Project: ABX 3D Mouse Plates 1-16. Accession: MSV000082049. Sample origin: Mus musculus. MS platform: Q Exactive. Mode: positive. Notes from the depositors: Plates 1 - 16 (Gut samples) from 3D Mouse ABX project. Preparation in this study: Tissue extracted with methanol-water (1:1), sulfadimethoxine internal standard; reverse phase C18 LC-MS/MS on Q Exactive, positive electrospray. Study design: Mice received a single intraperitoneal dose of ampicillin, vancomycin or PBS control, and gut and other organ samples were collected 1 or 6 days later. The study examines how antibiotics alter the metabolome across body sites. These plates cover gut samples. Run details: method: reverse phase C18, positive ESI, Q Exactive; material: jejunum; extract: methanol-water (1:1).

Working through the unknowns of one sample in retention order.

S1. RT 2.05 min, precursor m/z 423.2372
strong (>30%): 70.0655 [C4H8N+] 110.0712 [C5H8N3+] 156.0771 [C6H10N3O2+] 169.0973 [C8H13N2O2+]
medium (5-30%): 72.0811 [C4H10N+] 84.0811 [C5H10N+] 86.0965 [C5H12N+] 129.1028 [C6H13N2O+] 141.1023 [C7H13N2O+] 423.2356 [C19H31N6O5+ precursor]
Best ion formula, uncertain: C19H31N6O5+. A better scan would help confirm this. Estimated probability 0.73.
Ranked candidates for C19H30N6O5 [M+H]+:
CC(NC(=O)C1CCCN1)C(=O)NC(C(=O)NC(Cc1cnc[nH]1)C(=O)O)C(C)C (in silico) (8%)
CC(N)C(=O)N1CCCC1C(=O)NC(C(=O)NC(Cc1cnc[nH]1)C(=O)O)C(C)C (in silico) (5%)
other (87%)

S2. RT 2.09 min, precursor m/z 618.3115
strong (>30%): 133.0609 [C4H9N2O3+] 244.0927 [C9H14N3O5+] 315.1304
medium (5-30%): 70.0652 [C4H8N+] 72.0812 [C4H10N+] 86.0969 [C5H12N+] 88.0395 [C3H6NO2+] 226.0836 227.0654 [C7H9N5O4+•] 437.4315
Ion C25H44N7O11+, likely [M+H]+ of C25H43N7O11; structure open. Likely class: Carboxylic acids and derivatives. Estimated probability 0.87.
Ranked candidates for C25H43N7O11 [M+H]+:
CC(NC(=O)C(CCC(N)=O)NC(=O)C(N)CC(=O)O)C(=O)NC(C(=O)NC(CO)C(=O)NC(C(=O)O)C(C)C)C(C)C (in silico) (15%)
other (85%)

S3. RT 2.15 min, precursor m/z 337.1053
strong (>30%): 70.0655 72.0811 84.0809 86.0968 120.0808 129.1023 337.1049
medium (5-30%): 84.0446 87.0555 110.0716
Low-mass fragments fit 120.0808 C8H10N+, 110.0716 C5H8N3+, 87.0555 C3H7N2O+, 86.0968 C5H12N+, 84.0809 C5H10N+, 84.0446 C4H6NO+, 72.0811 C4H10N+, 70.0655 C4H8N+.
